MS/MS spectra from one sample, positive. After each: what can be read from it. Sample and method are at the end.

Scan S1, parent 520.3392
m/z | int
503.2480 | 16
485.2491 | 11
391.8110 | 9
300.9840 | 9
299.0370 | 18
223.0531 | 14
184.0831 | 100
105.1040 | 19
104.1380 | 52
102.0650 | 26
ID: Ion formula C26H51NO7P+; adduct and structure open. A better scan would help confirm this. Much of the strong signal is not assigned to this ion. RT = 2043 s

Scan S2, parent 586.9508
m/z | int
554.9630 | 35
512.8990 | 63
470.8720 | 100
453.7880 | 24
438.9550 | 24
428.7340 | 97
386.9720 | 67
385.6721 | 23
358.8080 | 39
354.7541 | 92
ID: Reads as inorganic or metal-containing ion. RT = 2043 s

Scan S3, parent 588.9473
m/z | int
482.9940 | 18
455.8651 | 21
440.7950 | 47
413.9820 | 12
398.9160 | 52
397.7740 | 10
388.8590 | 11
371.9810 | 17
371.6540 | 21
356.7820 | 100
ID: Reads as inorganic or metal-containing ion. RT = 2044 s

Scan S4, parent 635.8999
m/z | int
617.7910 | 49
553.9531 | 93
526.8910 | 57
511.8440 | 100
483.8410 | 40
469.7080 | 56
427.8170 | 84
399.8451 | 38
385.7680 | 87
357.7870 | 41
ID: Reads as inorganic or metal-containing ion. RT = 2044 s

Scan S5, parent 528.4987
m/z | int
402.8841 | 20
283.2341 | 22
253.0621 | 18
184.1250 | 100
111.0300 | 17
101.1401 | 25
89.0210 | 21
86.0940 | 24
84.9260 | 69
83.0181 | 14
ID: Tentative composition C32H66NO4+. RT = 2044 s

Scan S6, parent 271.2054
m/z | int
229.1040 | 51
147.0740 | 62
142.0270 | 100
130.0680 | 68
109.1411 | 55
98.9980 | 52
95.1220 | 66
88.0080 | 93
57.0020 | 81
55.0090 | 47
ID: Formula: undetermined. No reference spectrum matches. RT = 2044 s

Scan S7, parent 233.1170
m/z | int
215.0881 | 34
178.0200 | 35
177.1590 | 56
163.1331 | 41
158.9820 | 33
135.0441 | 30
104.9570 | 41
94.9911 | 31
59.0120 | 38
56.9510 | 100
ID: Formula: undetermined. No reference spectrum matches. RT = 2044 s

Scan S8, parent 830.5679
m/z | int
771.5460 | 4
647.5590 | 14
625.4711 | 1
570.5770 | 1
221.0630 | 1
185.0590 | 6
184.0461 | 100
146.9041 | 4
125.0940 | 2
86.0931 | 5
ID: Tentative composition C48H81NO8P+. A better scan would help confirm this. RT = 2044 s

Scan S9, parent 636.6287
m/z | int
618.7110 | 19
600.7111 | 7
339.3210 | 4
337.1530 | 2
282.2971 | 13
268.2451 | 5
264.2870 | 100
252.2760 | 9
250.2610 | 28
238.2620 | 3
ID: Tentative composition C41H82NO3+. A better scan would help confirm this. Much of the strong signal is not assigned to this ion. RT = 2045 s

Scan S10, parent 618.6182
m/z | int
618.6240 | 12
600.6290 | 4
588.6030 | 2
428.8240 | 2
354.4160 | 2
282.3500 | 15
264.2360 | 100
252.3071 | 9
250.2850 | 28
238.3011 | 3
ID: Tentative composition C41H80NO2+. This ion alone may not settle the call. Much of the strong signal is not assigned to this ion. RT = 2045 s

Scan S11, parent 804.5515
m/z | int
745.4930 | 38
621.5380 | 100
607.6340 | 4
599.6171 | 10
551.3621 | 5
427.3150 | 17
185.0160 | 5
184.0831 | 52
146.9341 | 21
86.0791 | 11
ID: Ion formula C44H80NNaO8P+; adduct and structure open. A better scan would help confirm this. RT = 2045 s

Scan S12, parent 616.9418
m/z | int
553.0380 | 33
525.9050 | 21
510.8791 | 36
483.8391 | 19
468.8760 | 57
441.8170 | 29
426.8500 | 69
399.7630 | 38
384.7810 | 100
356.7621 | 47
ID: Reads as inorganic or metal-containing ion. RT = 2045 s

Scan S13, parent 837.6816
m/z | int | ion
779.1910 | 3 | 
778.6780 | 71 | C46H94NNaO4P+ (CHNO2 lost)
655.3020 | 3 | 
654.7020 | 98 | 
653.6300 | 4 | 
614.6910 | 3 | 
184.9920 | 18 | 
184.0621 | 100 | 
146.9060 | 7 | 
125.0770 | 4 | 
ID: Tentatively the lipid SM 42:1;O2 (C47H95N2O6P, [M+Na]+). A better scan would help confirm this. RT = 2045 s

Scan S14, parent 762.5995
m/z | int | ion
746.0001 | 1 | 
639.5810 | 2 | 
286.3401 | 7 | 
187.0480 | 3 | 
186.1171 | 15 | 
185.8100 | 4 | 
185.0500 | 30 | 
184.0160 | 100 | C7H7NO3P+
87.0490 | 1 | 
86.0641 | 3 | 
ID: Tentative composition C42H85NO8P+. RT = 2045 s

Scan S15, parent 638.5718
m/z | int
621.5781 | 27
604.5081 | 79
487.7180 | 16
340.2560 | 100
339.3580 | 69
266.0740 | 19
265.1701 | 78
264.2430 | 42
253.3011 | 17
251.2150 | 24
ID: Tentative composition C39H76NO5+. A better scan would help confirm this. Much of the strong signal is not assigned to this ion. RT = 2045 s

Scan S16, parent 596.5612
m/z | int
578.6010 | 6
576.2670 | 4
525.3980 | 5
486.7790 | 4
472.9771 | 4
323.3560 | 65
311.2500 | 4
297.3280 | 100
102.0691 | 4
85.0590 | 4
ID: Tentative composition C37H74NO4+. Much of the strong signal is not assigned to this ion. RT = 2045 s

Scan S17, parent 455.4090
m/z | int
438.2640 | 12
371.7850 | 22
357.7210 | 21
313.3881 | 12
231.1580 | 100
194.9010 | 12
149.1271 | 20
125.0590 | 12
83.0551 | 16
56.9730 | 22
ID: Tentative composition C28H55O4+. RT = 2046 s

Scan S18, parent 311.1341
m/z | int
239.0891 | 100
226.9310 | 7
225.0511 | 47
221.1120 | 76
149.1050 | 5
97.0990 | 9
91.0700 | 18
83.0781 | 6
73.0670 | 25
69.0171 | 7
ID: Reads as siloxane background ion. A better scan would help confirm this. RT = 2046 s

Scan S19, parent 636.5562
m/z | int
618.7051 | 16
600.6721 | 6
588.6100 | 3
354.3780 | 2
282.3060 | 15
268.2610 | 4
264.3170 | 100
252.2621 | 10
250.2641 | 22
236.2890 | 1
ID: Tentative composition C39H74NO5+. Much of the strong signal is not assigned to this ion. RT = 2046 s

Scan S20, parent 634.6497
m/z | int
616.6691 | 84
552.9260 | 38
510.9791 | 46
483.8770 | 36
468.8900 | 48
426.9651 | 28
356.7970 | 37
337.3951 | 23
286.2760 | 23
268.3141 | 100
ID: Tentative composition C42H84NO2+. Much of the strong signal is not assigned to this ion. RT = 2046 s

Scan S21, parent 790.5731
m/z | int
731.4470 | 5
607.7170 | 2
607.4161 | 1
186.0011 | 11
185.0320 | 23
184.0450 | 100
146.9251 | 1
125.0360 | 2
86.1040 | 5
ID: Tentative composition C44H82NNaO7P+. This ion alone may not settle the call. RT = 2047 s

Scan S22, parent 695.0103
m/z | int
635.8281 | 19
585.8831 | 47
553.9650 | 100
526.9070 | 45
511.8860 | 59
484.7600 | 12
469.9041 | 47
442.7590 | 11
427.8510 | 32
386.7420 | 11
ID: Reads as inorganic or metal-containing ion. RT = 2047 s

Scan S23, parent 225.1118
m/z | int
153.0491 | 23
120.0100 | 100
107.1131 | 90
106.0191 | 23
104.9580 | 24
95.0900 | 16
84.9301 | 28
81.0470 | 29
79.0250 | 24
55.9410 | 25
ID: Ion formula C12H17O4+; adduct and structure open. A better scan would help confirm this. Much of the strong signal is not assigned to this ion. RT = 2047 s

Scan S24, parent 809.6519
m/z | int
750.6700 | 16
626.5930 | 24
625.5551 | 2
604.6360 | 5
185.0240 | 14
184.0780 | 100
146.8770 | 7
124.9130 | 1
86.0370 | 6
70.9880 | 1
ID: Tentative composition C47H90N2O6P+. A better scan would help confirm this. Much of the strong signal is not assigned to this ion. RT = 2047 s

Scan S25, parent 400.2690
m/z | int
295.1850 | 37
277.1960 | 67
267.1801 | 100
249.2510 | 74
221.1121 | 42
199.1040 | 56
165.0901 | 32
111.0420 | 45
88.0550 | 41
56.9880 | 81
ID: Tentative composition C21H38NO6+. Much of the strong signal is not assigned to this ion. RT = 2047 s

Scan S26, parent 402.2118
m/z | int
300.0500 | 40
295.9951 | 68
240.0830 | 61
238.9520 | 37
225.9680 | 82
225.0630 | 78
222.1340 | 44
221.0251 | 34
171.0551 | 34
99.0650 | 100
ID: Reads as siloxane background ion. A better scan would help confirm this. RT = 2048 s

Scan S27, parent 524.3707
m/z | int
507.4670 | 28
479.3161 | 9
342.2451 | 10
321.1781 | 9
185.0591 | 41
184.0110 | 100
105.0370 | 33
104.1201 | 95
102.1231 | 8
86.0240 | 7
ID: Tentative composition C26H55NO7P+. Much of the strong signal is not assigned to this ion. RT = 2048 s

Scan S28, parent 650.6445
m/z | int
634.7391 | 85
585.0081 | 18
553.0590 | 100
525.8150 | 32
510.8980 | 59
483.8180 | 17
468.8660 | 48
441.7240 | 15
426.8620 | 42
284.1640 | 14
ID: Tentative composition C42H84NO3+. Much of the strong signal is not assigned to this ion. RT = 2048 s

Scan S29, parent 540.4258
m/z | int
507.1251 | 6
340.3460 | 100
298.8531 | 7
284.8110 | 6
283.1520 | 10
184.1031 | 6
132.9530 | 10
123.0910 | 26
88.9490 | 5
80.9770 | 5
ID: Tentative composition C31H58NO6+. Much of the strong signal is not assigned to this ion. RT = 2048 s

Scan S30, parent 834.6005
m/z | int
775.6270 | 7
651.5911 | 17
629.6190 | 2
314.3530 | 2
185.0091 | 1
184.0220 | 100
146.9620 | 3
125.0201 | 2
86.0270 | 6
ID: Tentative composition C48H85NO8P+. RT = 2048 s

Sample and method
Source: Homo sapiens
MS platform: Orbitrap Eclipse
Study design: Lipidomics of NIST SRM 1950 reference plasma was used to test a capillary LC/nanoelectrospray method on an Orbitrap Tribrid instrument. MS/MS acquisition in the Orbitrap analyzer was compared with acquisition in the quadrupole linear ion trap (QLT), each in triplicate.
Material: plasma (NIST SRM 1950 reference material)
Method: MS/MS in quadrupole linear ion trap
Study: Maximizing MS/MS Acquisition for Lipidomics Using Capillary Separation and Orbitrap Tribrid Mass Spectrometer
Tags: lipidomics, nanoLC, tribrid instrument
